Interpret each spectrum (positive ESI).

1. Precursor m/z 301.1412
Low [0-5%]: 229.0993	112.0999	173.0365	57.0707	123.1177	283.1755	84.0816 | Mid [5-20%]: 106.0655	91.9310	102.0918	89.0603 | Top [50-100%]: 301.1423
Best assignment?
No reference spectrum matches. Formula: undetermined. Fragments with one fitting formula: 123.1177 C9H15+, 106.0655 C7H8N+, 89.0603 C4H9O2+, 84.0816 C5H10N+, 57.0707 C4H9+. Eluted at 184 s.

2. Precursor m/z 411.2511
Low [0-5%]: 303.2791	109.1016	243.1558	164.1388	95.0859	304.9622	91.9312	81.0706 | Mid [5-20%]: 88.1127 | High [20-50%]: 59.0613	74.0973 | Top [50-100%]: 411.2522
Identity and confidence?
Best ion formula, uncertain: C21H40KO5+. Another ion of the same compound would help confirm this. Some main peaks are unassigned, so the spectrum may be mixed. Eluted at 180 s.

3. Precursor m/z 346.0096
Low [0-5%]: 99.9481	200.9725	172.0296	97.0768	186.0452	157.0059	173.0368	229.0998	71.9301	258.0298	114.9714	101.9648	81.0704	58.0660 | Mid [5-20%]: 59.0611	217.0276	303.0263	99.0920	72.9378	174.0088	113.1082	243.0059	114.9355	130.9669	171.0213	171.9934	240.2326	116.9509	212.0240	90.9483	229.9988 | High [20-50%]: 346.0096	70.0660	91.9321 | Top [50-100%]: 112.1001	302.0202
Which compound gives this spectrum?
Probably not a sample metabolite as such: iron adduct ion, FeC10H14N2O8+. Eluted at 189 s.

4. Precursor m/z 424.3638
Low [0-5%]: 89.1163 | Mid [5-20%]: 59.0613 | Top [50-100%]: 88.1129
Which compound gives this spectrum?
Best ion formula, uncertain: C22H50NO6+. A better scan would help confirm this. Eluted at 179 s.

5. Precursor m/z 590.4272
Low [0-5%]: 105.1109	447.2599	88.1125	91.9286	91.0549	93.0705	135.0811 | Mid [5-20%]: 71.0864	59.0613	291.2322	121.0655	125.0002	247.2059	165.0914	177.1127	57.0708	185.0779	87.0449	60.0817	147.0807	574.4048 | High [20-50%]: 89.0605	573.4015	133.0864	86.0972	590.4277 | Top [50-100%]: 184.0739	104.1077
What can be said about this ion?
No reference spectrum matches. Formula: undetermined. Neutral losses: NH3 to 573.4015. Fragments with one fitting formula: 104.1077 C5H14NO+, 89.0605 C4H9O2+, 87.0449 C4H7O2+, 86.0972 C5H12N+, 71.0864 C5H11+, 60.0817 C3H10N+, 59.0613 C2H7N2+, 57.0708 C4H9+. Eluted at 188 s.

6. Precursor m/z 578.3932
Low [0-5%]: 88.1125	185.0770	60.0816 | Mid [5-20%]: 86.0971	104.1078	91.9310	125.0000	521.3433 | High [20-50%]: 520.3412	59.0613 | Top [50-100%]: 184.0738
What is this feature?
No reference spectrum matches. Formula: undetermined. Fragments with one fitting formula: 104.1078 C5H14NO+, 86.0971 C5H12N+, 59.0613 C2H7N2+. Eluted at 187 s.

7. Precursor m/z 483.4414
Low [0-5%]: 95.0860	83.0497	133.0863	102.1282	91.9320	283.1754	69.0705	55.0551	81.0705	97.1017	259.1111	339.6656	107.0863	315.2509 | Mid [5-20%]: 111.0443 [C6H7O2+]	129.0551 [C6H9O3+]	147.0655 [C6H11O4+]	184.0739	297.2440 [C18H33O3+]	89.0603 | High [20-50%]: 88.1128	57.0708 [C4H9+]	71.0864 [C5H11+]	85.1019 [C6H13+]	101.0603 [C5H9O2+] | Top [50-100%]: 59.0613
What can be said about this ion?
Likely formula C30H58O4 ([M+H]+, ion C30H59O4+). A better scan would help confirm this. Eluted at 182 s.
Ranked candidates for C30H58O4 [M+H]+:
  bis(10-methylundecyl) hexanedioate, CC(C)CCCCCCCCCOC(=O)CCCCC(=O)OCCCCCCCCCC(C)C 0.19
  didodecyl hexanedioate, CCCCCCCCCCCCOC(=O)CCCCC(=O)OCCCCCCCCCCCC 0.07
  bis(2-ethyldecyl) hexanedioate, CCCCCCCCC(CC)COC(=O)CCCCC(=O)OCC(CC)CCCCCCCC 0.04
  bis(2-butyloctyl) hexanedioate, CCCCCCC(CCCC)COC(=O)CCCCC(=O)OCC(CCCC)CCCCCC 0.04
  not listed 0.66

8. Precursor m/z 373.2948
Low [0-5%]: 121.1017 [C9H13+]	163.1483 [C12H19+] | Mid [5-20%]: 109.1018 [C8H13+]	85.1020 [C6H13+]	67.0551 [C5H7+]	111.1174 [C8H15+]	113.0966 [C7H13O+]	263.2375 [C18H31O+]	85.0292 [C4H5O2+]	245.2269 [C18H29+]	123.1173 [C9H15+]	135.1172 [C10H15+]	133.1015 [C10H13+]	300.2625	93.0705 [C7H9+]	149.1330 [C11H17+]	107.0861 [C8H11+]	253.2531 [C17H33O+]	147.1171 [C11H15+]	137.1327 [C10H17+]	55.0552 [C4H7+]	57.0708 [C4H9+]	175.1483 [C13H19+]	161.1329 [C12H17+] | High [20-50%]: 299.2587 [C18H35O3+ loss of C3H6O2]	71.0864 [C5H11+]	83.0863 [C6H11+]	69.0707 [C5H9+]	95.0862 [C7H11+]	97.1019 [C7H13+]	88.1128	81.0707 [C6H9+]	99.0811 [C6H11O+]	356.2885 | Top [50-100%]: 355.2849 [C21H39O4+ loss of H2O]	59.0613
Identity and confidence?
A weak lead: MG 18:1;O, C21H40O5, [M+H]+. Eluted at 180 s.

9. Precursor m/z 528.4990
Low [0-5%]: 79.0550 [C6H7+]	119.0860 [C9H11+]	91.0549 [C7H7+]	67.0551	83.0497	91.9299	55.0550	133.1016	99.1177	131.0859	121.1018	286.9934	472.4482 | Mid [5-20%]: 101.0604 [C5H9O2+]	511.4759 [C32H63O4+ loss of NH3]	88.1127	147.0654 [C6H11O4+]	102.1283	95.0861 [C7H11+]	329.2693 [C19H37O4+]	81.0706 [C6H9+]	93.0703 [C7H9+]	388.2938 | High [20-50%]: 71.0864 [C5H11+]	57.0709 [C4H9+]	85.1020 [C6H13+]	387.2903	311.2593	129.0553 [C6H9O3+]	111.0448 [C6H7O2+] | Top [50-100%]: 59.0613
Best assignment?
Likely formula C32H62O4 ([M+NH4]+, ion C32H66NO4+). Likely class: Fatty Acyls. Eluted at 190 s.
Ranked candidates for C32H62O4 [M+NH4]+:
  bis(11-methyldodecyl) hexanedioate, CC(C)CCCCCCCCCCOC(=O)CCCCC(=O)OCCCCCCCCCCC(C)C 0.16
  ditridecyl hexanedioate, CCCCCCCCCCCCCOC(=O)CCCCC(=O)OCCCCCCCCCCCCC 0.12
  not listed 0.72

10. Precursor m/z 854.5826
Low [0-5%]: 202.0129	85.1123	146.1523	100.9391 | Mid [5-20%]: 91.9317	85.1018 [C6H13+]	147.0799	247.2068 [C17H27O+]	177.1128 [C8H17O4+]	131.0701 [C6H11O3+]	837.5540	91.0546 [C7H7+]	121.0653 [C8H9O+]	277.9110 | High [20-50%]: 133.0863 [C6H13O3+]	854.5799 [C43H84NO15+ precursor]	87.0446 [C4H7O2+]	71.0863 [C5H11+]	291.2331 [C19H31O2+] | Top [50-100%]: 89.0604 [C4H9O2+]
Annotation?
Tentatively CCCCCCCCCc1ccc(OCCOCCOCCOCCOCCOCCOCCOCCOCCOCCOCCOCCOCCOCCO)cc1 or a related isomer (C43H80O15, [M+NH4]+). Eluted at 189 s.
Ranked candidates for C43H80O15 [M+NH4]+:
  CCCCCCCCCc1ccc(OCCOCCOCCOCCOCCOCCOCCOCCOCCOCCOCCOCCOCCOCCO)cc1 0.33
  CCC(C)CCC(CC)c1ccc(OCCOCCOCCOCCOCCOCCOCCOCCOCCOCCOCCOCCOCCOCCO)cc1 0.06
  CCCCCCC(C)(C)c1ccc(OCCOCCOCCOCCOCCOCCOCCOCCOCCOCCOCCOCCOCCOCCO)cc1 0.04
  not listed 0.57

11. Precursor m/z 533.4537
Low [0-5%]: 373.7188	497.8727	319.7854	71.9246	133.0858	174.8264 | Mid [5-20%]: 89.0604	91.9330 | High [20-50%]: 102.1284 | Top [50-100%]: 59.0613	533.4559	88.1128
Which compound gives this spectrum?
The ion is C32H62NaO4+. Another ion of the same compound would help confirm this. Some main peaks are unassigned, so the spectrum may be mixed. Eluted at 188 s.

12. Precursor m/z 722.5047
Low [0-5%]: 91.0549 [C7H7+]	135.0809 [C9H11O+]	175.0972 [C8H15O4+]	221.1394	93.0705	163.1124	292.2368	191.1073	73.0657	248.2098	119.0861	134.0900	219.1239	91.9288	209.1177 | Mid [5-20%]: 121.0654 [C8H9O+]	177.1126 [C8H17O4+]	57.0709 [C4H9+]	147.0807 [C10H11O+]	706.4810 [C36H68NO12+ loss of CH4]	165.0913 [C10H13O2+]	131.0707 [C6H11O3+]	149.0967 [C10H13O+]	335.2574 [C21H35O3+] | High [20-50%]: 71.0864 [C5H11+]	705.4810 [C37H69O12+ loss of NH3]	87.0449 [C4H7O2+]	85.1020 [C6H13+]	247.2062 [C17H27O+]	291.2328 [C19H31O2+] | Top [50-100%]: 89.0605 [C4H9O2+]	722.5067 [C37H72NO12+ precursor]	133.0864 [C6H13O3+]
Which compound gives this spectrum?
Tentatively CCCCCCCCCc1ccc(OCCOCCOCCOCCOCCOCCOCCOCCOCCOCCOCCO)cc1 or a related isomer (C37H68O12, [M+NH4]+). Eluted at 188 s.
Ranked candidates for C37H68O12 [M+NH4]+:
  CCCCCCCCCc1ccc(OCCOCCOCCOCCOCCOCCOCCOCCOCCOCCOCCO)cc1 0.37
  CCCCCCC(C)(C)c1ccc(OCCOCCOCCOCCOCCOCCOCCOCCOCCOCCOCCO)cc1 0.11
  CCC(C)CCC(CC)c1ccc(OCCOCCOCCOCCOCCOCCOCCOCCOCCOCCOCCO)cc1 0.06
  not listed 0.46

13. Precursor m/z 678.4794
Low [0-5%]: 91.9276	175.0968	88.1128	90.0637	105.0701	135.0807	335.2616	221.1375	69.0707	535.3091	85.1014	248.2106	73.0655 | Mid [5-20%]: 87.0447 [C4H7O2+]	57.0708 [C4H9+]	177.1121 [C8H17O4+]	662.4535	91.9338	147.0807 [C10H11O+]	165.0912 [C10H13O2+]	163.1119 [C11H15O+]	93.0705 [C7H9+]	131.0703 [C6H11O3+] | High [20-50%]: 133.0863 [C6H13O3+]	71.0864 [C5H11+]	59.0613	661.4528 [C35H65O11+ loss of NH3]	247.2066 [C17H27O+]	121.0653 [C8H9O+]	291.2323 [C19H31O2+] | Top [50-100%]: 89.0604 [C4H9O2+]	678.4807 [C35H68NO11+ precursor]
Best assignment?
Tentatively CC(C)CCCCCCc1ccc(OCCOCCOCCOCCOCCOCCOCCOCCOCCOCCO)cc1 or a related isomer (C35H64O11, [M+NH4]+). Eluted at 181 s.
Ranked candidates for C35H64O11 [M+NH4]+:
  CCCCCCCCCc1ccc(OCCOCCOCCOCCOCCOCCOCCOCCOCCOCCO)cc1 0.29
  CCCCCCC(C)(C)c1ccc(OCCOCCOCCOCCOCCOCCOCCOCCOCCOCCO)cc1 0.14
  CC(C)C(C)CC(C)(C)c1ccc(OCCOCCOCCOCCOCCOCCOCCOCCOCCOCCO)cc1 0.06
  CC(C)CCCCCCc1ccc(OCCOCCOCCOCCOCCOCCOCCOCCOCCOCCO)cc1 0.03
  not listed 0.48

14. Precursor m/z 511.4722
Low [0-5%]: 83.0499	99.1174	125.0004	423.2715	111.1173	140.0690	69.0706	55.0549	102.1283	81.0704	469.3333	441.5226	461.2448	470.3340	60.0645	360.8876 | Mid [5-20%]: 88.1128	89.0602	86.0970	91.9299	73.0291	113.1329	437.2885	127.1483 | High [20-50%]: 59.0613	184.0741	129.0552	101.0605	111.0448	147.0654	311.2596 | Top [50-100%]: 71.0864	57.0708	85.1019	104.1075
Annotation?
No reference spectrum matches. Formula: undetermined. Fragments with one fitting formula: 127.1483 C9H19+, 113.1329 C8H17+, 104.1075 C5H14NO+, 89.0602 C4H9O2+, 88.1128 C5H14N+, 86.0970 C5H12N+, 85.1019 C6H13+, 73.0291 C3H5O2+, 71.0864 C5H11+, 59.0613 C2H7N2+, 57.0708 C4H9+. Eluted at 192 s.

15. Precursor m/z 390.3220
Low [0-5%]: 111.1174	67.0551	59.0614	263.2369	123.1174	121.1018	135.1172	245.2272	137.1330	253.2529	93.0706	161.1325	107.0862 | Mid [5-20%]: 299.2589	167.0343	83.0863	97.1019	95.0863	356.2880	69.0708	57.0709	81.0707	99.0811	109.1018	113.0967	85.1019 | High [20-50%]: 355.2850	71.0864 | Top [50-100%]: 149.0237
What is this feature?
Likely formula C21H40O5 ([M+NH4]+, ion C21H44NO5+). Eluted at 180 s.

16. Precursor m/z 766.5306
Low [0-5%]: 90.0634	221.1396	149.0963	135.0807	91.9312	69.0707	623.3653	119.0860	292.2390 | Mid [5-20%]: 177.1130 [C8H17O4+]	749.5037 [C39H73O13+ loss of NH3]	85.1020 [C6H13+]	57.0709 [C4H9+]	147.0806 [C10H11O+]	59.0614	131.0706 [C6H11O3+]	165.0915 [C10H13O2+]	91.0548 [C7H7+]	175.0964 [C8H15O4+]	750.5068 | High [20-50%]: 133.0865 [C6H13O3+]	766.5328 [C39H76NO13+ precursor]	71.0864 [C5H11+]	247.2066 [C17H27O+]	121.0654 [C8H9O+]	291.2328 [C19H31O2+]	87.0449 [C4H7O2+] | Top [50-100%]: 89.0605 [C4H9O2+]
What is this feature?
Tentatively CCCCCCCCCc1ccc(OCCOCCOCCOCCOCCOCCOCCOCCOCCOCCOCCOCCO)cc1 or a related isomer (C39H72O13, [M+NH4]+). Eluted at 193 s.
Ranked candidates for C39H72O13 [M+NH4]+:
  CCCCCCCCCc1ccc(OCCOCCOCCOCCOCCOCCOCCOCCOCCOCCOCCOCCO)cc1 0.33
  CCCCCCC(C)(C)c1ccc(OCCOCCOCCOCCOCCOCCOCCOCCOCCOCCOCCOCCO)cc1 0.04
  not listed 0.63

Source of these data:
Organism or sample type: Homo sapiens
Acquired on: Q-Exactive
Preparation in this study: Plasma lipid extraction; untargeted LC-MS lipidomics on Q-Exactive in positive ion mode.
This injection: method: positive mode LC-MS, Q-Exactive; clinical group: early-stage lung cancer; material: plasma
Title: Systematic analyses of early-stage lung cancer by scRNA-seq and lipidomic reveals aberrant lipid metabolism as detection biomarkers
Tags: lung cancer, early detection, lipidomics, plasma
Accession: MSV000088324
